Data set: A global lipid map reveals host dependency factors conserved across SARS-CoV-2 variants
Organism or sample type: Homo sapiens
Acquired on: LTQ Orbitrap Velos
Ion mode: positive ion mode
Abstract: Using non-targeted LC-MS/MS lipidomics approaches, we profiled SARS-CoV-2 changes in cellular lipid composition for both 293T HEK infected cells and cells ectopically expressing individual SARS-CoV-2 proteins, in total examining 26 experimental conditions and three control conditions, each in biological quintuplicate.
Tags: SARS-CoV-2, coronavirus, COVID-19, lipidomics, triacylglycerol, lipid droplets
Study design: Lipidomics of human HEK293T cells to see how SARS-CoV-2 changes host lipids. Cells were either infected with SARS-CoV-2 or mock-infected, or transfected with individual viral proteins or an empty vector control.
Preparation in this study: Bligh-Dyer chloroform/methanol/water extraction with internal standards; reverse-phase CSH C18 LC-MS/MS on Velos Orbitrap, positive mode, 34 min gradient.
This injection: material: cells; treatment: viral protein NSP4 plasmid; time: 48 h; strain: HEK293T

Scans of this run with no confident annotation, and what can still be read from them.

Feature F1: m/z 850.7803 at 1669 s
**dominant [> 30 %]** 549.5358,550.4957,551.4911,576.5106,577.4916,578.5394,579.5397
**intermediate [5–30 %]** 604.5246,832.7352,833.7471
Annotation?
Ion formula probably C53H102NO6+. What was isolated is the M+2 isotope of that ion.

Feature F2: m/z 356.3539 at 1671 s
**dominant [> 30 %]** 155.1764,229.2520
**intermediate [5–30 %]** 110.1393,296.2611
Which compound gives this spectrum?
Composition C22H46NO2+; not identified further.

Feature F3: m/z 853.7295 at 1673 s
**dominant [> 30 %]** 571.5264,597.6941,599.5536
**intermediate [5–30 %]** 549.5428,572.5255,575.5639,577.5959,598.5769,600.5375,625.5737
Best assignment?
Composition C53H98NaO6+; not identified further. A better scan would help confirm this.

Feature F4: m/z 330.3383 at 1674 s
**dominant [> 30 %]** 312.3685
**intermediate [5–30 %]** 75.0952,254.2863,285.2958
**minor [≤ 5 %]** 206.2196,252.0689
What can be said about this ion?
Composition C20H44NO2+; not identified further. Some main peaks are unassigned, so the spectrum may be mixed.

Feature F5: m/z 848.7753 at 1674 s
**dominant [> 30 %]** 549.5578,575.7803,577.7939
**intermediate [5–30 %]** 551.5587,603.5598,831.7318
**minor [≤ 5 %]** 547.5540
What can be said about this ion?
Ion formula probably C53H102NO6+. Some main peaks are unassigned, so the spectrum may be mixed.

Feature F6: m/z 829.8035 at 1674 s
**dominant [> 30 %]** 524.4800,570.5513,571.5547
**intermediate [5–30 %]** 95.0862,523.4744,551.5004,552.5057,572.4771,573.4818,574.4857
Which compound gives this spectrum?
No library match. No confident formula. Fragments with one fitting formula: 95.0862 C7H11+.

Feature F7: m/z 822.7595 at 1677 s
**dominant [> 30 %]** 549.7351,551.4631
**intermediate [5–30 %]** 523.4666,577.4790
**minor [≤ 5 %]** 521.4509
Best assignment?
Ion formula probably C51H100NO6+.

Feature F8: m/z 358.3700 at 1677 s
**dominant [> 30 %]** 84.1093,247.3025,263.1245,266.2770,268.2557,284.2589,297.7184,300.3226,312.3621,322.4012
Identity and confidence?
Ion formula probably C22H48NO2+. Some main peaks are unassigned, so the spectrum may be mixed.

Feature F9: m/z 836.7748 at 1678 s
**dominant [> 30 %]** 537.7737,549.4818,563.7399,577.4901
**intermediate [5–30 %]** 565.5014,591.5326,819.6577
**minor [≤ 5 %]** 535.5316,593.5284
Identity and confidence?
Ion formula probably C52H102NO6+.

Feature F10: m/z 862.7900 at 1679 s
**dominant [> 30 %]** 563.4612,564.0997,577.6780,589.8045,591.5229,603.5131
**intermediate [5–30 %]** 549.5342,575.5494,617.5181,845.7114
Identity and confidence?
Ion formula probably C54H104NO6+. Some main peaks are unassigned, so the spectrum may be mixed.

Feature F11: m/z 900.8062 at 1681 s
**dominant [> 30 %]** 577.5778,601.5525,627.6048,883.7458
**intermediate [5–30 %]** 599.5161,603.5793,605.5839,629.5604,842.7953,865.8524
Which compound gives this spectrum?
Ion formula probably C57H106NO6+.

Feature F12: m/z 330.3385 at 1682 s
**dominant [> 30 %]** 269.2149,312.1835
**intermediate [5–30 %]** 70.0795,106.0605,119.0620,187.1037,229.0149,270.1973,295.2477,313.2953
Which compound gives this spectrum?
Ion formula probably C20H44NO2+. Some main peaks are unassigned, so the spectrum may be mixed.

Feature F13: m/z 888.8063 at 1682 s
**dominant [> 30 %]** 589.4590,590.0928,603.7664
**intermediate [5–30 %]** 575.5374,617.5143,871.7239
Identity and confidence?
Ion formula probably C56H106NO6+. Some main peaks are unassigned, so the spectrum may be mixed.

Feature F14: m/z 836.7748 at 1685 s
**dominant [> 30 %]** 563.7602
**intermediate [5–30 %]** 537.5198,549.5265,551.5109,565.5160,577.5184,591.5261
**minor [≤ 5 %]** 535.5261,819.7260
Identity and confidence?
Ion formula probably C52H102NO6+.

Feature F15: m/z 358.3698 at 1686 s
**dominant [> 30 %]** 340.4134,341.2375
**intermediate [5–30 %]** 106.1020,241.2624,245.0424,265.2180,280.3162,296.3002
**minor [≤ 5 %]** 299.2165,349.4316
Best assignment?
Ion formula probably C22H48NO2+.

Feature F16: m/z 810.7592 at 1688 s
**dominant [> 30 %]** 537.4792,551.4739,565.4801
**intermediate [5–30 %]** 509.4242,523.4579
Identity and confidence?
Composition C50H100NO6+; not identified further.

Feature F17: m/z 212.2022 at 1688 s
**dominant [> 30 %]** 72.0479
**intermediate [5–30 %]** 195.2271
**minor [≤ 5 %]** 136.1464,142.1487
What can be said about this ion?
Ion formula probably C13H26NO+. Some main peaks are unassigned, so the spectrum may be mixed.

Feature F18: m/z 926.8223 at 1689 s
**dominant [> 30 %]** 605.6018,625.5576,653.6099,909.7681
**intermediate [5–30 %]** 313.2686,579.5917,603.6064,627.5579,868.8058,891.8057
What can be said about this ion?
Composition C59H108NO6+; not identified further.

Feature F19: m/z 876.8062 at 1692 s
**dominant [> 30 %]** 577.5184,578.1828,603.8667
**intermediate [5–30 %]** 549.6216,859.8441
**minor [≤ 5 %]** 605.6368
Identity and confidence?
Ion formula probably C55H106NO6+. Some main peaks are unassigned, so the spectrum may be mixed.

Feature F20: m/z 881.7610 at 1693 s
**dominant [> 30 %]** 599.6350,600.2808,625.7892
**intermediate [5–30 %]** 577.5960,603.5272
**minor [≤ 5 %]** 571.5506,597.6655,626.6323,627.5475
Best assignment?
Composition C55H102NaO6+; not identified further. A better scan would help confirm this.

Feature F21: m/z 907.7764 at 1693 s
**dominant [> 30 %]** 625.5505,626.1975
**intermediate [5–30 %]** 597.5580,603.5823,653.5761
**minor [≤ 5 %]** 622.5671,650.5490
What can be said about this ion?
Composition C57H104NaO6+; not identified further. A better scan would help confirm this.

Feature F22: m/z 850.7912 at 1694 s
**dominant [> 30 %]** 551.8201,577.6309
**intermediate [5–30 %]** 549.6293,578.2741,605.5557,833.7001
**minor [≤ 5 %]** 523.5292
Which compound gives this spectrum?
Ion formula probably C53H104NO6+. Some main peaks are unassigned, so the spectrum may be mixed.

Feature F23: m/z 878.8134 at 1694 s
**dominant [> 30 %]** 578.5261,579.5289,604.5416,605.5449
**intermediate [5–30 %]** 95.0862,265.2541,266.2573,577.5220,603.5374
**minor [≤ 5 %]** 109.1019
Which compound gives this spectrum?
Ion formula probably C55H106NO6+. What was isolated is the M+2 isotope of that ion.

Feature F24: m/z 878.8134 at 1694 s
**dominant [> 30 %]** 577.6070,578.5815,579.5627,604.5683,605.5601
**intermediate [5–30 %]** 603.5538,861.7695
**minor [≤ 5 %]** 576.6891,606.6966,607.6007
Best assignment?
Ion formula probably C55H106NO6+. What was isolated is the M+2 isotope of that ion.

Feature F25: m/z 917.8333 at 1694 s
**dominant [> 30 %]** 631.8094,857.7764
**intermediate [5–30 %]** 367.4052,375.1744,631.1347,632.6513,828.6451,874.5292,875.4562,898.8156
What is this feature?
Ion formula probably C57H109N2O6+. This ion alone may not settle the call.

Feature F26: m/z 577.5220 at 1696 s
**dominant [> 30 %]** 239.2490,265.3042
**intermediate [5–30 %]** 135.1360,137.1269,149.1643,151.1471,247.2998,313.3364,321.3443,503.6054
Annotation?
Ion formula probably C37H69O4+. A better scan would help confirm this. Some main peaks are unassigned, so the spectrum may be mixed.

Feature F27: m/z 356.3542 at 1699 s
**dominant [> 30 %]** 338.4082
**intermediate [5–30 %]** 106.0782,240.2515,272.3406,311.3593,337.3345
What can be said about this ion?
Composition C22H46NO2+; not identified further. Some main peaks are unassigned, so the spectrum may be mixed.

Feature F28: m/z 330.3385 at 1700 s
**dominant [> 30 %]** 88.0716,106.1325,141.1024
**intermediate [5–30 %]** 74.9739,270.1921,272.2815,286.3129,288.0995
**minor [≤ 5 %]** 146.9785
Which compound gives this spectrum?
Composition C20H44NO2+; not identified further. Some main peaks are unassigned, so the spectrum may be mixed.

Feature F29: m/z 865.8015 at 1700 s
**dominant [> 30 %]** 341.3551 [C21H45N2O+],565.5241 [C36H69O4+],566.5259,578.5271,579.5850 [C37H75N2O2+],592.5428
**intermediate [5–30 %]** 95.0860 [C7H11+],109.1018 [C8H13+],577.5203 [C32H69N2O6+],591.5393 [C38H71O4+]
Identity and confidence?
Ion formula probably C53H105N2O6+. A better scan would help confirm this. Estimated probability 0.77.

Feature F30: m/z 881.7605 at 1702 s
**dominant [> 30 %]** 597.4951,599.5057,625.5207 [C39H70NaO4+]
**intermediate [5–30 %]** 577.5421,601.5020,603.5491,627.5182
**minor [≤ 5 %]** 575.5303,600.4427,626.5137
Which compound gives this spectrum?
C55H102NaO6+; most likely C55H102O6 as [M+Na]+. No structure assigned. Likely class: Glycerolipids. Estimated probability 0.87.
